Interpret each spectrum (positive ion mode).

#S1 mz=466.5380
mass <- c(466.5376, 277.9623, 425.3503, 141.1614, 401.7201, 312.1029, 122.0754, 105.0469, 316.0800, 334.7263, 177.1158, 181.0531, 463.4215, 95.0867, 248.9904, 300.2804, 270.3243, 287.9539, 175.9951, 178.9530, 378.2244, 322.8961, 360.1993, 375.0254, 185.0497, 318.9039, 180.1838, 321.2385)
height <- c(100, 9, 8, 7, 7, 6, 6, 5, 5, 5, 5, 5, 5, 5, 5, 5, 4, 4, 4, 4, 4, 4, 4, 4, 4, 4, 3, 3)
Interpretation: Fragments with one fitting formula: 95.0867 C7H11+. Elutes at 8.9 min.

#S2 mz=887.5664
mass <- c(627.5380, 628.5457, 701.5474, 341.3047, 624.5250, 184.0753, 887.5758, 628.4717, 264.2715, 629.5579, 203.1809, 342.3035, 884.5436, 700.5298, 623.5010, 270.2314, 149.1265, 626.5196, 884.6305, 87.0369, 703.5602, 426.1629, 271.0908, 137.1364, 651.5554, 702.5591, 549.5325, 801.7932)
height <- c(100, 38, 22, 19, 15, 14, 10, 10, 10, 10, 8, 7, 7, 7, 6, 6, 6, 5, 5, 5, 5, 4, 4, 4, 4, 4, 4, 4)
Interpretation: Likely the lipid PI 38:4 (C47H83O13P, [M+H]+). (p = 0.75). Elutes at 8.9 min.
Peak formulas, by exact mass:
203.1809 C15H23+
341.3047 C21H41O3+
623.5010 C34H72O7P+
627.5380 C41H71O4+
629.5579 C41H73O4+
701.5474 C40H78O7P+
703.5602 C43H75O7+
887.5758 C47H84O13P+ precursor

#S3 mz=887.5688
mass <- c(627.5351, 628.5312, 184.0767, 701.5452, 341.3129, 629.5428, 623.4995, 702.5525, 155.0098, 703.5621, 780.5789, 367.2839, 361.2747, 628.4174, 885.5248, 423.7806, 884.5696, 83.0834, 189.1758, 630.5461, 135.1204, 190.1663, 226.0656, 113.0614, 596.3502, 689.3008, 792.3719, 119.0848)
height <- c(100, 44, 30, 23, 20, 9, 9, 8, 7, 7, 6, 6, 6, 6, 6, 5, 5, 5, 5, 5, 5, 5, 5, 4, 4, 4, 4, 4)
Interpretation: Ion C47H84O13P+, likely [M+H]+ of C47H83O13P; structure open. Likely class: Glycerophospholipids. (p = 0.75). Elutes at 8.9 min.
Peak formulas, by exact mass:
113.0614 C6H9O2+
361.2747 C23H37O3+
367.2839 C22H39O4+
701.5452 C43H73O7+
703.5621 C40H80O7P+

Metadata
Organism or sample type: Mus musculus
Instrument: Bruker impact HD (Q-TOF)
Preparation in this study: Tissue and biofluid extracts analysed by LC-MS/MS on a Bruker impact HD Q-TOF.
Sample: material: fetal brain; treatment: saline (vehicle control); time: embryonic day 17.5
Title: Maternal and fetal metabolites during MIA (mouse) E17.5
